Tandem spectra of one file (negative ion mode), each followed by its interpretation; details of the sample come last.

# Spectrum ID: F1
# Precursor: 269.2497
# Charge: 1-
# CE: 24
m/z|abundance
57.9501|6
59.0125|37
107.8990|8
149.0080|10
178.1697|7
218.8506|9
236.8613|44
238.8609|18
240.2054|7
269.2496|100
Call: Best ion formula, uncertain: C17H33O2-. This scan alone may not settle the call. The spectrum may be mixed. Retention 0.9 min.

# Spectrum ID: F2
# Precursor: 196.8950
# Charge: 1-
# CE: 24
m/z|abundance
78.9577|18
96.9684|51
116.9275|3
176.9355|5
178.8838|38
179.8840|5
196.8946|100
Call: Likely inorganic or metal-containing ion. Confidence 0.80. Retention 0.9 min.

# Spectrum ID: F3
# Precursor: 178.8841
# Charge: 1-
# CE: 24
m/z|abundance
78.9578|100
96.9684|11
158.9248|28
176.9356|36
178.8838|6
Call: Likely inorganic or metal-containing ion. Confidence 0.80. Retention 0.9 min.

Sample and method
Species: Homo sapiens
Acquired on: Thermo Q Exactive Orbitrap
Preparation in this study: Cells extracted with cold methanol (2e6 cells/mL), 30 min at -20C, clarified by centrifugation. Reversed-phase UPLC HSS T3, Q Exactive Orbitrap, top10 DDA, positive and negative modes; LipidSearch.
Sample metadata: strain: K562; genotype: IFITM3 overexpression; material: cultured cells; group: K562 Oe-IFITM3; chromatography: Reversed phase; ACQUITY UPLC HSS T3 (150 x 2.1mm,1.8um)
Dataset: IFN-inducible phospholipid levels govern endosomal antiviral immunity
